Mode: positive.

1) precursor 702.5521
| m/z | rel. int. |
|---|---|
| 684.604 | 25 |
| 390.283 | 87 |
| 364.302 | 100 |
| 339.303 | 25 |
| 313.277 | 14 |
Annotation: Composition C39H77NO7P+; not identified further. Likely class: Glycerophospholipids. This scan alone may not settle the call. tR 3953 s.
Fragment ions: 390.283: C20H41NO4P+; 313.277: C19H37O3+

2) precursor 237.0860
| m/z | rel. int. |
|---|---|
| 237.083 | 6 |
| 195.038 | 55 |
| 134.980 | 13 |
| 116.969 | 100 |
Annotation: Probably not a sample metabolite as such: calcium adduct ion, CaC8H21O3S+. tR 3953 s.

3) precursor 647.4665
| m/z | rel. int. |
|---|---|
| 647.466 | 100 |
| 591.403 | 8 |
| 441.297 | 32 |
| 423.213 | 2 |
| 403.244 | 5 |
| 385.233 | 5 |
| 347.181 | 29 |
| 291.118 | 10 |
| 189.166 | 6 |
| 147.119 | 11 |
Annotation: [M+H]+ of C42H63O3P; a weak lead is Irgafos 168, CC(C)(C)c1ccc(OP(Oc2ccc(C(C)(C)C)cc2C(C)(C)C)Oc2ccc(C(C)(C)C)cc2C(C)(C)C)c(C(C)(C)C)c1 or something close to it. Likely class: Benzene and substituted derivatives. tR 3957 s.
Fragment ions: 647.466: C42H64O3P+ precursor; 591.403: C38H56O3P+ (loss of C4H8); 423.213: C26H32O3P+; 403.244: C24H36O3P+; 347.181: C20H28O3P+; 291.118: C16H20O3P+; 189.166: C14H21+; 147.119: C11H15+
Structure candidates for C42H63O3P [M+H]+, most likely first: Irgafos 168, CC(C)(C)c1ccc(OP(Oc2ccc(C(C)(C)C)cc2C(C)(C)C)Oc2ccc(C(C)(C)C)cc2C(C)(C)C)c(C(C)(C)C)c1: 0.31; tris(3,5-ditert-butylphenyl) phosphite, CC(C)(C)c1cc(OP(Oc2cc(C(C)(C)C)cc(C(C)(C)C)c2)Oc2cc(C(C)(C)C)cc(C(C)(C)C)c2)cc(C(C)(C)C)c1: 0.04; something else: 0.65

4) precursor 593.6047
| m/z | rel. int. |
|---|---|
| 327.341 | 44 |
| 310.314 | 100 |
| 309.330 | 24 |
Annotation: Likely CCCCCCCCCCCCCCCCCC(=O)NCCNC(=O)CCCCCCCCCCCCCCCCC or a close isomer (C38H76N2O2, [M+H]+). Likely class: Fatty Acyls. tR 3974 s.
Fragment ions: 327.341: C20H43N2O+; 310.314: C20H40NO+; 309.330: C20H41N2+
Structure candidates for C38H76N2O2 [M+H]+, most likely first: CCCCCCCCCCCCCCCCCC(=O)NCCNC(=O)CCCCCCCCCCCCCCCCC: 0.75; something else: 0.25

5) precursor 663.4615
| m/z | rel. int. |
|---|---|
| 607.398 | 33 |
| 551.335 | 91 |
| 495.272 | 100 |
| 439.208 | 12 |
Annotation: [M+H]+ of C42H63O4P, probably Tris(2,4-di-tert-butylphenyl)phosphate, CC(C)(C)c1ccc(OP(=O)(Oc2ccc(C(C)(C)C)cc2C(C)(C)C)Oc2ccc(C(C)(C)C)cc2C(C)(C)C)c(C(C)(C)C)c1. Likely class: Organic phosphoric acids and derivatives. tR 3981 s.
Fragment ions: 607.398: C38H56O4P+ (loss of C4H8); 551.335: C34H48O4P+ (loss of C8H16); 495.272: C30H40O4P+ (loss of C12H24); 439.208: C26H32O4P+
Structure candidates for C42H63O4P [M+H]+, most likely first: Tris(2,4-di-tert-butylphenyl)phosphate, CC(C)(C)c1ccc(OP(=O)(Oc2ccc(C(C)(C)C)cc2C(C)(C)C)Oc2ccc(C(C)(C)C)cc2C(C)(C)C)c(C(C)(C)C)c1: 0.80; tris(3,5-ditert-butylphenyl) phosphate, CC(C)(C)c1cc(OP(=O)(Oc2cc(C(C)(C)C)cc(C(C)(C)C)c2)Oc2cc(C(C)(C)C)cc(C(C)(C)C)c2)cc(C(C)(C)C)c1: 0.04; something else: 0.16

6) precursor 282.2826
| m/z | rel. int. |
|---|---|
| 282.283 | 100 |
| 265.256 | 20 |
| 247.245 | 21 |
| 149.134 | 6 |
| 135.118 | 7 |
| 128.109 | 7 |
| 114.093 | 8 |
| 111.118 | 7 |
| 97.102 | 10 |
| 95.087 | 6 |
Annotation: Tentatively the lipid FA 18:1 amide (C18H35NO, [M+H]+). tR 3982 s.
Fragment ions: 282.283: C18H36NO+ precursor; 265.256: C18H33O+ (loss of NH3); 247.245: C18H31+ (loss of H2O + NH3); 149.134: C11H17+ (loss of C7H19NO); 135.118: C10H15+ (loss of C8H21NO); 128.109: C7H14NO+ (loss of C11H22); 114.093: C6H12NO+ (loss of C12H24); 111.118: C8H15+ (loss of C10H21NO); 97.102: C7H13+ (loss of C11H23NO); 95.087: C7H11+ (loss of C11H25NO)

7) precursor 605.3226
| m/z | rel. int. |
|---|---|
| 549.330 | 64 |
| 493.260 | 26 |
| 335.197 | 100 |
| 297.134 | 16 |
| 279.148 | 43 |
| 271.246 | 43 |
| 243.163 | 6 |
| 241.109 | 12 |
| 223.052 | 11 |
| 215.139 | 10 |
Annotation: [M+H]+ of C33H50O6P2, probably Bis (2,4-di-tert-butylphenyl) pentaerythritol diphosphite, CC(C)(C)c1ccc(OP2OCC3(CO2)COP(Oc2ccc(C(C)(C)C)cc2C(C)(C)C)OC3)c(C(C)(C)C)c1. Likely class: Benzene and substituted derivatives. This scan alone may not settle the call. tR 3986 s.
Fragment ions: 549.330: C31H51O4P2+ (loss of C2O2); 271.246: C20H31+; 223.052: C4H17O6P2+
Structure candidates for C33H50O6P2 [M+H]+, most likely first: Bis (2,4-di-tert-butylphenyl) pentaerythritol diphosphite, CC(C)(C)c1ccc(OP2OCC3(CO2)COP(Oc2ccc(C(C)(C)C)cc2C(C)(C)C)OC3)c(C(C)(C)C)c1: 0.73; something else: 0.27

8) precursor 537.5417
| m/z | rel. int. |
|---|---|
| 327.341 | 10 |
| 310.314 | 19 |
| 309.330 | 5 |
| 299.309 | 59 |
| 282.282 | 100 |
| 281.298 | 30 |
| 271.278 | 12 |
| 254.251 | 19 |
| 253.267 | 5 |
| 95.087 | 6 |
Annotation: Likely formula C34H68N2O2 ([M+H]+, ion C34H69N2O2+). Likely class: Fatty Acyls. tR 4004 s.
Fragment ions: 327.341: C20H43N2O+; 310.314: C20H40NO+; 309.330: C20H41N2+; 299.309: C18H39N2O+; 282.282: C18H36NO+; 281.298: C18H37N2+; 271.278: C16H35N2O+; 254.251: C16H32NO+; 253.267: C16H33N2+; 95.087: C7H11+
Structure candidates for C34H68N2O2 [M+H]+, most likely first: N-[2-(hexadecanoylamino)ethyl]hexadecanamide, CCCCCCCCCCCCCCCC(=O)NCCNC(=O)CCCCCCCCCCCCCCC: 0.30; CCCCCCCCCCCCCCCCCC(=O)NCCNC(=O)CCCCCCCCCCCCC (in silico): 0.04; something else: 0.66

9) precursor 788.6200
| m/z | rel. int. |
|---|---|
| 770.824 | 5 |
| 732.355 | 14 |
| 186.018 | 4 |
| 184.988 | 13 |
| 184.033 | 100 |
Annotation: Tentative composition C44H87NO8P+. This scan alone may not settle the call. tR 4007 s.
Fragment ions: 186.018: C3H9NO6P+

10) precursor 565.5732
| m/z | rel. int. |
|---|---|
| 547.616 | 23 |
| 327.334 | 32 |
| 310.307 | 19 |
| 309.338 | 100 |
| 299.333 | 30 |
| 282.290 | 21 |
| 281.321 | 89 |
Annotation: Composition C36H73N2O2+; not identified further. This scan alone may not settle the call. tR 4011 s.

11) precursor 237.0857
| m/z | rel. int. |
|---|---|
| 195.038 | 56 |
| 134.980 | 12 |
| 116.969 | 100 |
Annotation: Probably not a sample metabolite as such: calcium adduct ion, CaC8H21O3S+. tR 4014 s.

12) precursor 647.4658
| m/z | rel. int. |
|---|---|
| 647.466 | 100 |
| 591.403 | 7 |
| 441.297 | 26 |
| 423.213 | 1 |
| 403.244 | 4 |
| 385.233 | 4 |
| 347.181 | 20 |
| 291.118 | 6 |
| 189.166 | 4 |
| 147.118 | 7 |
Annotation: [M+H]+ of C42H63O3P; a weak lead is Irgafos 168, CC(C)(C)c1ccc(OP(Oc2ccc(C(C)(C)C)cc2C(C)(C)C)Oc2ccc(C(C)(C)C)cc2C(C)(C)C)c(C(C)(C)C)c1 or something close to it. Likely class: Benzene and substituted derivatives. tR 4018 s.
Fragment ions: 647.466: C42H64O3P+ precursor; 591.403: C38H56O3P+ (loss of C4H8); 423.213: C26H32O3P+; 403.244: C24H36O3P+; 347.181: C20H28O3P+; 291.118: C16H20O3P+; 189.166: C14H21+; 147.118: C11H15+
Structure candidates for C42H63O3P [M+H]+, most likely first: Irgafos 168, CC(C)(C)c1ccc(OP(Oc2ccc(C(C)(C)C)cc2C(C)(C)C)Oc2ccc(C(C)(C)C)cc2C(C)(C)C)c(C(C)(C)C)c1: 0.31; tris(3,5-ditert-butylphenyl) phosphite, CC(C)(C)c1cc(OP(Oc2cc(C(C)(C)C)cc(C(C)(C)C)c2)Oc2cc(C(C)(C)C)cc(C(C)(C)C)c2)cc(C(C)(C)C)c1: 0.04; something else: 0.65

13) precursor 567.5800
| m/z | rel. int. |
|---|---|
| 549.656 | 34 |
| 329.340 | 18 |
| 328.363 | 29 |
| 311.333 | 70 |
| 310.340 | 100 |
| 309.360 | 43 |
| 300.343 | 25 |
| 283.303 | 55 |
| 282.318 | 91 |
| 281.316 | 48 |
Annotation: Tentative composition C36H73N2O2+. What was isolated is the M+2 isotope of that ion. tR 4029 s.

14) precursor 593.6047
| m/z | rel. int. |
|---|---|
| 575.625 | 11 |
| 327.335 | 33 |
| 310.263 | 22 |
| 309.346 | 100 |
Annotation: Composition C38H77N2O2+; not identified further. This scan alone may not settle the call. Some main peaks are unassigned, so the spectrum may be mixed. tR 4033 s.

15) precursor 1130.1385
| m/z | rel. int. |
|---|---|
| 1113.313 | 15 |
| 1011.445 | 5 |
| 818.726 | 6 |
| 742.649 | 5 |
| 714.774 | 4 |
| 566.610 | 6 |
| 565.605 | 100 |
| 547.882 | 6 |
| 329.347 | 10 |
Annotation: Tentative composition C72H145N4O4+. Another ion of the same compound would help confirm this. Some main peaks are unassigned, so the spectrum may be mixed. tR 4038 s.

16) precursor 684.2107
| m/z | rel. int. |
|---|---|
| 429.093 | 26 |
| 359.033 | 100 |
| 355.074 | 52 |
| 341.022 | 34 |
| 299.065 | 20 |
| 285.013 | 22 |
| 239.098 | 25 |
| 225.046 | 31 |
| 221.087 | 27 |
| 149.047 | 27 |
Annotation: Likely siloxane background ion. tR 4038 s.

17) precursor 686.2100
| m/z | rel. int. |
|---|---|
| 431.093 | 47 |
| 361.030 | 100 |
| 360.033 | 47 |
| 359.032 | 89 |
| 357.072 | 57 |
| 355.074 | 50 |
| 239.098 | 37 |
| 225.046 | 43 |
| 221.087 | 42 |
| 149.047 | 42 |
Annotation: Likely siloxane background ion. tR 4041 s.

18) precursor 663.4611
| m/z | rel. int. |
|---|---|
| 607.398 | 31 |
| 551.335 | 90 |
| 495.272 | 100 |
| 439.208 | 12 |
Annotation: [M+H]+ of C42H63O4P, probably Tris(2,4-di-tert-butylphenyl)phosphate, CC(C)(C)c1ccc(OP(=O)(Oc2ccc(C(C)(C)C)cc2C(C)(C)C)Oc2ccc(C(C)(C)C)cc2C(C)(C)C)c(C(C)(C)C)c1. Likely class: Organic phosphoric acids and derivatives. tR 4043 s.
Fragment ions: 607.398: C38H56O4P+ (loss of C4H8); 551.335: C34H48O4P+ (loss of C8H16); 495.272: C30H40O4P+ (loss of C12H24); 439.208: C26H32O4P+
Structure candidates for C42H63O4P [M+H]+, most likely first: Tris(2,4-di-tert-butylphenyl)phosphate, CC(C)(C)c1ccc(OP(=O)(Oc2ccc(C(C)(C)C)cc2C(C)(C)C)Oc2ccc(C(C)(C)C)cc2C(C)(C)C)c(C(C)(C)C)c1: 0.80; tris(3,5-ditert-butylphenyl) phosphate, CC(C)(C)c1cc(OP(=O)(Oc2cc(C(C)(C)C)cc(C(C)(C)C)c2)Oc2cc(C(C)(C)C)cc(C(C)(C)C)c2)cc(C(C)(C)C)c1: 0.04; something else: 0.16

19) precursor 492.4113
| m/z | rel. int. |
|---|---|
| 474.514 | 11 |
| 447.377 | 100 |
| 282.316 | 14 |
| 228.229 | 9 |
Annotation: Tentative composition C30H54NO4+. This scan alone may not settle the call. tR 4062 s.
Fragment ions: 447.377: C28H49NO3+•

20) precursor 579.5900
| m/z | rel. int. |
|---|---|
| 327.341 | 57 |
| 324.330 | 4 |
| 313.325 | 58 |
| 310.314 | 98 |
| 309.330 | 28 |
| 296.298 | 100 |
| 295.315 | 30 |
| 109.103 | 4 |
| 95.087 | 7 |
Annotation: [M+H]+ of C37H74N2O2; a weak lead is N-[2-(heptadecanoylamino)ethyl]octadecanamide, CCCCCCCCCCCCCCCCCC(=O)NCCNC(=O)CCCCCCCCCCCCCCCC or something close to it. Likely class: Fatty Acyls. tR 4067 s.
Fragment ions: 327.341: C20H43N2O+; 324.330: C21H42NO+; 313.325: C19H41N2O+; 310.314: C20H40NO+; 309.330: C20H41N2+; 296.298: C19H38NO+; 295.315: C19H39N2+; 109.103: C8H13+; 95.087: C7H11+
Structure candidates for C37H74N2O2 [M+H]+, most likely first: N-[2-(heptadecanoylamino)ethyl]octadecanamide, CCCCCCCCCCCCCCCCCC(=O)NCCNC(=O)CCCCCCCCCCCCCCCC: 0.66; something else: 0.34

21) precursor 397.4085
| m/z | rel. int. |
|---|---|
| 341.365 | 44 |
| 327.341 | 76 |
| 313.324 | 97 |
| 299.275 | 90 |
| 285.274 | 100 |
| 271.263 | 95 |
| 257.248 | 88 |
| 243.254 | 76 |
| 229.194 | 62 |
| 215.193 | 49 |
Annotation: Tentative composition C26H53O2+. This scan alone may not settle the call. Some main peaks are unassigned, so the spectrum may be mixed. tR 4069 s.

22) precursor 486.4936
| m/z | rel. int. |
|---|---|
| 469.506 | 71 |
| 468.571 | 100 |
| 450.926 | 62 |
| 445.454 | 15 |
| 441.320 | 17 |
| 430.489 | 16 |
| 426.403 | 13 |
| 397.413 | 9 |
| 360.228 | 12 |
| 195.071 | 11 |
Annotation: Tentative composition C30H64NO3+. This scan alone may not settle the call. Some main peaks are unassigned, so the spectrum may be mixed. tR 4072 s.

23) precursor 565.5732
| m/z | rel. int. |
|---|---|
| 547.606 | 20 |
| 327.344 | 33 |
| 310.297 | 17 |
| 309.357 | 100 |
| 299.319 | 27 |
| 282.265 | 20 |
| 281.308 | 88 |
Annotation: Composition C36H73N2O2+; not identified further. This scan alone may not settle the call. tR 4076 s.

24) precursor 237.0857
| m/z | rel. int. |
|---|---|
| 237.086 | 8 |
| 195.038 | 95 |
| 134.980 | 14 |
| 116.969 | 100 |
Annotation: Probably not a sample metabolite as such: calcium adduct ion, CaC8H21O3S+. tR 4077 s.

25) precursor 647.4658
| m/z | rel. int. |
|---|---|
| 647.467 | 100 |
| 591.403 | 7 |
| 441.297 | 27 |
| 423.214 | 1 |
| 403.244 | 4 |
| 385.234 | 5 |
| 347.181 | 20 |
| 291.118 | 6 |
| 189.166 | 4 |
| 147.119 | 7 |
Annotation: [M+H]+ of C42H63O3P; a weak lead is Irgafos 168, CC(C)(C)c1ccc(OP(Oc2ccc(C(C)(C)C)cc2C(C)(C)C)Oc2ccc(C(C)(C)C)cc2C(C)(C)C)c(C(C)(C)C)c1 or something close to it. Likely class: Benzene and substituted derivatives. tR 4078 s.
Fragment ions: 647.467: C42H64O3P+ precursor; 591.403: C38H56O3P+ (loss of C4H8); 423.214: C26H32O3P+; 403.244: C24H36O3P+; 347.181: C20H28O3P+; 291.118: C16H20O3P+; 189.166: C14H21+; 147.119: C11H15+
Structure candidates for C42H63O3P [M+H]+, most likely first: Irgafos 168, CC(C)(C)c1ccc(OP(Oc2ccc(C(C)(C)C)cc2C(C)(C)C)Oc2ccc(C(C)(C)C)cc2C(C)(C)C)c(C(C)(C)C)c1: 0.31; tris(3,5-ditert-butylphenyl) phosphite, CC(C)(C)c1cc(OP(Oc2cc(C(C)(C)C)cc(C(C)(C)C)c2)Oc2cc(C(C)(C)C)cc(C(C)(C)C)c2)cc(C(C)(C)C)c1: 0.04; something else: 0.65

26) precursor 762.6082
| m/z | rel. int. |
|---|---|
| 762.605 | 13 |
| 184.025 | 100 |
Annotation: Tentative composition C42H85NO8P+. Likely class: Glycerophospholipids. tR 4090 s.
Fragment ions: 762.605: C42H85NO8P+ precursor; 184.025: C7H6NO5+

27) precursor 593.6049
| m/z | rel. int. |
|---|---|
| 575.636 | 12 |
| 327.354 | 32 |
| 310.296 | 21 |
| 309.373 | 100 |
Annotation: Composition C38H77N2O2+; not identified further. This scan alone may not settle the call. Some main peaks are unassigned, so the spectrum may be mixed. tR 4095 s.

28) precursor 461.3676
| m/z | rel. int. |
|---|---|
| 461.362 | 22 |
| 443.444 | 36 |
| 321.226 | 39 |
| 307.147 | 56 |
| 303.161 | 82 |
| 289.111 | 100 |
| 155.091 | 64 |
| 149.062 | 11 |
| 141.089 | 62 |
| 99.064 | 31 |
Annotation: Tentative composition C29H49O4+. This scan alone may not settle the call. Some main peaks are unassigned, so the spectrum may be mixed. tR 4100 s.

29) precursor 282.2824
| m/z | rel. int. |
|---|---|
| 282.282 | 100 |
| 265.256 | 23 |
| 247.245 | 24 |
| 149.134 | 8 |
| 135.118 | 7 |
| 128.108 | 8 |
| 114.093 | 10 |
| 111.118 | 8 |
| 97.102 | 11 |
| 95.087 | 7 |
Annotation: Tentatively the lipid FA 18:1 amide (C18H35NO, [M+H]+). tR 4106 s.
Fragment ions: 282.282: C18H36NO+ precursor; 265.256: C18H33O+ (loss of NH3); 247.245: C18H31+ (loss of H2O + NH3); 149.134: C11H17+ (loss of C7H19NO); 135.118: C10H15+ (loss of C8H21NO); 128.108: C7H14NO+ (loss of C11H22); 114.093: C6H12NO+ (loss of C12H24); 111.118: C8H15+ (loss of C10H21NO); 97.102: C7H13+ (loss of C11H23NO); 95.087: C7H11+ (loss of C11H25NO)

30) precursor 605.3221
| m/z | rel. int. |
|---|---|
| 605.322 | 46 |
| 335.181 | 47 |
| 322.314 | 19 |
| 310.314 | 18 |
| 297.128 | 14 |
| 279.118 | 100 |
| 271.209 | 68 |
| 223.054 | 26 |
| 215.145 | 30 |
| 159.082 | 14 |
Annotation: Likely formula C33H50O6P2 ([M+H]+, ion C33H51O6P2+). This scan alone may not settle the call. tR 4113 s.
Fragment ions: 605.322: C33H51O6P2+ precursor; 335.181: C19H28O3P+; 279.118: C15H20O3P+; 271.209: C19H27O+; 223.054: C11H12O3P+; 215.145: C15H19O+; 159.082: C11H11O+
Structure candidates for C33H50O6P2 [M+H]+, most likely first: Bis (2,4-di-tert-butylphenyl) pentaerythritol diphosphite, CC(C)(C)c1ccc(OP2OCC3(CO2)COP(Oc2ccc(C(C)(C)C)cc2C(C)(C)C)OC3)c(C(C)(C)C)c1: 0.37; CC(C)(C)c1cccc(C(C)(C)C)c1OP1OCC2(CO1)COP(Oc1c(C(C)(C)C)cccc1C(C)(C)C)OC2: 0.05; CC(C)(C)c1ccc(OP2COC3(CO2)COP(Oc2ccc(C(C)(C)C)cc2C(C)(C)C)OC3)c(C(C)(C)C)c1: 0.03; something else: 0.55

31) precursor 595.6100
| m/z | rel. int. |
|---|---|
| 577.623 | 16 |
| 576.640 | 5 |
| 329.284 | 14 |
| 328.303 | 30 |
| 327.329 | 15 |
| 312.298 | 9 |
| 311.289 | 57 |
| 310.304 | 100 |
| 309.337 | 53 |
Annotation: Tentative composition C38H77N2O2+. What was isolated is the M+2 isotope of that ion. tR 4122 s.

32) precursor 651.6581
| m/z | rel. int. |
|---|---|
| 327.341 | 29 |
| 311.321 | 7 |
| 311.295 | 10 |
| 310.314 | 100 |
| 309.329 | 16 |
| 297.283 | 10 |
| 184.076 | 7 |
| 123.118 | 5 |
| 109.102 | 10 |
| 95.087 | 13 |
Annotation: Fragments with one fitting formula: 123.118 C9H15+, 109.102 C8H13+, 95.087 C7H11+. No formula scored well. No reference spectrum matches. tR 4122 s.

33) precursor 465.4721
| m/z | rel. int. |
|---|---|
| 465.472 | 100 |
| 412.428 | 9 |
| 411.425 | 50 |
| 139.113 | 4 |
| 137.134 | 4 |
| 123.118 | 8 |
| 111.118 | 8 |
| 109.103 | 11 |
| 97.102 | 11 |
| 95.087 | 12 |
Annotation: Fragments with one fitting formula: 137.134 C10H17+, 123.118 C9H15+, 111.118 C8H15+, 109.103 C8H13+, 97.102 C7H13+, 95.087 C7H11+. Formula candidates: C31H61O2+, score 0.47. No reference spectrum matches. tR 4123 s.

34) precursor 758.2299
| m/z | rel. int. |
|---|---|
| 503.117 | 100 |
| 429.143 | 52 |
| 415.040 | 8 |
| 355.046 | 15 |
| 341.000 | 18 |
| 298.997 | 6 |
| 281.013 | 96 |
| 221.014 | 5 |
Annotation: Likely siloxane background ion. This scan alone may not settle the call. tR 4126 s.

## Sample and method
Organism: Mus musculus
Acquired on: LTQ Orbitrap Velos
Preparation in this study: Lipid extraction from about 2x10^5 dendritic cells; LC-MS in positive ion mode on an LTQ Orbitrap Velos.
Material: dendritic cells
Treatment: mock inoculum
Time: 24 h
Method: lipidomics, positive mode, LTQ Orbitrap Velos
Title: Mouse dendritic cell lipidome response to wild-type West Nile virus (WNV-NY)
